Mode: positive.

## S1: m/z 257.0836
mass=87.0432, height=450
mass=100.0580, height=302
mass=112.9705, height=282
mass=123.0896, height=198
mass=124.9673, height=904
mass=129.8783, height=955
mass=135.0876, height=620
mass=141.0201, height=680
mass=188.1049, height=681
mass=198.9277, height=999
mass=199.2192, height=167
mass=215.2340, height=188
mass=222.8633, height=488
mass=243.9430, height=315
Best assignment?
Low-mass fragments fit 87.0432 C4H7O2+. tR 263 s.

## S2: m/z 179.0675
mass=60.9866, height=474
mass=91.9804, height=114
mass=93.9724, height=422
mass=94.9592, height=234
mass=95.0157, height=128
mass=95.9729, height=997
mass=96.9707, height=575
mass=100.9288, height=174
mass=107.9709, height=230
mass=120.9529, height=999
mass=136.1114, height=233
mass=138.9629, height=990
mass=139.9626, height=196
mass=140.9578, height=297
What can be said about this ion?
Unknown. tR 258 s.

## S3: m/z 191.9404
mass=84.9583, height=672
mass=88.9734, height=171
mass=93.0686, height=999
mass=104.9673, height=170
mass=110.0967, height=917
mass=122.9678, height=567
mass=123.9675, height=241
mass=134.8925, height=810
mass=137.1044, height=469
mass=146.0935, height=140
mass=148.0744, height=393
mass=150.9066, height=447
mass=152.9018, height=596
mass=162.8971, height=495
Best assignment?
No annotation. tR 287 s.

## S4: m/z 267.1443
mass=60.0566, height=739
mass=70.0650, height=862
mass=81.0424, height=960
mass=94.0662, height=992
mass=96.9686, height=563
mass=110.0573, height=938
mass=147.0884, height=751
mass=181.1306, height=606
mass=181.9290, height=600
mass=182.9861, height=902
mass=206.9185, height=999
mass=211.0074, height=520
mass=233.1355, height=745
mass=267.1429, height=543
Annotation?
Low-mass fragments fit 70.0650 C4H8N+. Possible markers: 70.0650 (proline immonium). tR 268 s.

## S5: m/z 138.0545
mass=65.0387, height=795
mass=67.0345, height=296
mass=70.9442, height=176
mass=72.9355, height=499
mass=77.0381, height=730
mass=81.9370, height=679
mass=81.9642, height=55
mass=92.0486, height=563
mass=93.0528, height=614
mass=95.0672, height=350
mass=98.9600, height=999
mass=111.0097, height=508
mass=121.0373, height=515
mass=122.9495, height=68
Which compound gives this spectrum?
Ion formula C7H8NO2+; adduct and structure open. Some main peaks are unassigned, so the spectrum may be mixed. tR 276 s.

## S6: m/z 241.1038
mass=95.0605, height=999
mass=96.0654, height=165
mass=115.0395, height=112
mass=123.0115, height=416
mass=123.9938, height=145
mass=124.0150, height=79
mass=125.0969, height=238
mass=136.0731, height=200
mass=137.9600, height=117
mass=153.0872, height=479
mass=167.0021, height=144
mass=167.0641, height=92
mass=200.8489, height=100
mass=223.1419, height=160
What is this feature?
Low-mass fragments fit 115.0395 C5H7O3+. tR 262 s.

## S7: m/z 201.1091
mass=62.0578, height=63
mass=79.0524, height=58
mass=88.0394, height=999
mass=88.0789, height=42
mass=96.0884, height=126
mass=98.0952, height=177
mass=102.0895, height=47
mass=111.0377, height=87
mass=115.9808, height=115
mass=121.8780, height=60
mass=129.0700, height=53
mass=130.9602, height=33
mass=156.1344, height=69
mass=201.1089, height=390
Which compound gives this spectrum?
Unassigned. tR 265 s.

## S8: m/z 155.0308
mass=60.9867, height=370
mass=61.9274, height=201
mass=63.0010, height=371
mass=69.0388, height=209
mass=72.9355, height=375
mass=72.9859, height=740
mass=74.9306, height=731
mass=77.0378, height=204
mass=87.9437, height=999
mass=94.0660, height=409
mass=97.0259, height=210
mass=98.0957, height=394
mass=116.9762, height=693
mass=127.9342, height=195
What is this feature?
Not annotated. tR 249 s.

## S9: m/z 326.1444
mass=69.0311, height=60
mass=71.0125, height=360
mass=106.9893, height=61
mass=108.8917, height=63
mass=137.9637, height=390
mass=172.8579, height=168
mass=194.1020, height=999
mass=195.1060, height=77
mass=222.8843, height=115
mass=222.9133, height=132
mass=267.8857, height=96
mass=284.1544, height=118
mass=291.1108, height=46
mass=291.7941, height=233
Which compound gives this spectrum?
C13H20N5O5+; most likely C13H19N5O5 as [M+H]+. No structure assigned. Likely class: Purine nucleosides. This scan alone may not settle the call. Confidence 0.74. tR 277 s.
Peaks: 194.1020 = C7H16NO5+ (C6H4N4 lost); 71.0125 = C3H3O2+
Structure candidates for C13H19N5O5 [M+H]+, most likely first: 0.09 OCCCNc1ncnc2c1ncn2C1OC(CO)C(O)C1O; 0.09 CC(CO)Nc1ncnc2c1ncn2C1OC(CO)C(O)C1O; 0.03 CC(O)CNc1ncnc2c1ncn2C1OC(CO)C(O)C1O; 0.79 other

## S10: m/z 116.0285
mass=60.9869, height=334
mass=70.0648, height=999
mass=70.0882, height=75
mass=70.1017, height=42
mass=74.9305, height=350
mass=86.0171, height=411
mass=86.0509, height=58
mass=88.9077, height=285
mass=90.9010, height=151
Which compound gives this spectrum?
Mass differences fit CH2O to 86.0171. tR 255 s.

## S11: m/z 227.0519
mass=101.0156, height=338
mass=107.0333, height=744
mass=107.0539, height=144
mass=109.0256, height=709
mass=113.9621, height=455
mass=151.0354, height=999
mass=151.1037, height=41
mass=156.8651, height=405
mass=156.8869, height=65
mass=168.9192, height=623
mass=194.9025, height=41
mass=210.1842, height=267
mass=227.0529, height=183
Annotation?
Low-mass fragments fit 107.0333 C3H7O4+. tR 260 s.

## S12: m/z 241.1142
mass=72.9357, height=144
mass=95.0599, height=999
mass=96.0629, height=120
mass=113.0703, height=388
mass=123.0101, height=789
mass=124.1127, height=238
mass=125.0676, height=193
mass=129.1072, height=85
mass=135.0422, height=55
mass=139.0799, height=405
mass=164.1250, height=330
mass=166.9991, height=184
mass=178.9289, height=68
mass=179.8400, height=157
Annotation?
Low-mass fragments fit 124.1127 C8H14N+, 113.0703 C5H9N2O+. tR 258 s.

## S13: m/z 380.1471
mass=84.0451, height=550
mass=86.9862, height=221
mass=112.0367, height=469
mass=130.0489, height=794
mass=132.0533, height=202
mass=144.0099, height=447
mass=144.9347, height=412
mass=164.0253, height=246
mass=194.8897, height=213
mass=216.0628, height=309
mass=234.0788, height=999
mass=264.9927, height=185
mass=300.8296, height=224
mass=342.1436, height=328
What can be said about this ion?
Low-mass fragments fit 130.0489 C5H8NO3+, 84.0451 C4H6NO+. Possible markers: 84.0451 (glutamate or glutamine fragment). tR 263 s.

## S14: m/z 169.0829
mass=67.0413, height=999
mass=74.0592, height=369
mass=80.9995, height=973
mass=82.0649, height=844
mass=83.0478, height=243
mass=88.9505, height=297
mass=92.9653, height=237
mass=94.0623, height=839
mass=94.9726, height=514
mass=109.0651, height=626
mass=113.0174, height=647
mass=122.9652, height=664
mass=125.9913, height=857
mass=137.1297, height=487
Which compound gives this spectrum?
Low-mass fragments fit 74.0592 C3H8NO+. tR 246 s.

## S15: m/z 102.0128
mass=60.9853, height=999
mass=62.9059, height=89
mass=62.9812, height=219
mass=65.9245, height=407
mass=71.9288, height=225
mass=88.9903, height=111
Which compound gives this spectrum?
Reads as inorganic or metal-containing ion. This scan alone may not settle the call. Confidence 0.78. tR 282 s.

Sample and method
Sample origin: Homo sapiens
Mass spectrometer: 6540 Q-TOF LC/MS
Time: 16 h
Material: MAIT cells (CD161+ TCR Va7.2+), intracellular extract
Treatment: unstimulated control
Dataset: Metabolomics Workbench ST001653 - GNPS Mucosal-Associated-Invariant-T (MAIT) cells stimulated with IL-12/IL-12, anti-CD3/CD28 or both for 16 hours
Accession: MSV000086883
